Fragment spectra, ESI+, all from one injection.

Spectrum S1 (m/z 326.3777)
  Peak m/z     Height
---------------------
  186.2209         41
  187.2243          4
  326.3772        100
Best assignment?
[M]+ of C22H48N; probably Didecyl-dimethylammonium, CCCCCCCCCC[N+](C)(C)CCCCCCCCCC or a near isomer. Class: Organonitrogen compounds. A better scan would help confirm this. Elutes at 510 s.
Peaks: m/z 186.2209 C12H28N+; m/z 326.3772 C22H48N+ precursor
Possible structures for C22H48N [M]+ (probability): 40% Didecyl-dimethylammonium, CCCCCCCCCC[N+](C)(C)CCCCCCCCCC; 4% dodecyl-dimethyl-octylazanium, CCCCCCCCCCCC[N+](C)(C)CCCCCCCC; 56% something else

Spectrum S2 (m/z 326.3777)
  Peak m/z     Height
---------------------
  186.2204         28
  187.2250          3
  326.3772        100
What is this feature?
[M]+ of C22H48N; probably Didecyl-dimethylammonium, CCCCCCCCCC[N+](C)(C)CCCCCCCCCC or a near isomer. Class: Organonitrogen compounds. A better scan would help confirm this. Elutes at 509 s.
Peaks: m/z 186.2204 C12H28N+; m/z 326.3772 C22H48N+ precursor
Possible structures for C22H48N [M]+ (probability): 40% Didecyl-dimethylammonium, CCCCCCCCCC[N+](C)(C)CCCCCCCCCC; 4% dodecyl-dimethyl-octylazanium, CCCCCCCCCCCC[N+](C)(C)CCCCCCCC; 56% something else

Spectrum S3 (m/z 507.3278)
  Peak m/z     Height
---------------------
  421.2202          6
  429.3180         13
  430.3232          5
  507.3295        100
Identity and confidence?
Ion formula probably C29H47O7+. A better scan would help confirm this. Elutes at 511 s.

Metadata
Study organism: Homo sapiens
Acquired on: maXis
Health: no asthma
Material: child mattress dust
Project: Mattress Dust
Keywords: asthma
Accession: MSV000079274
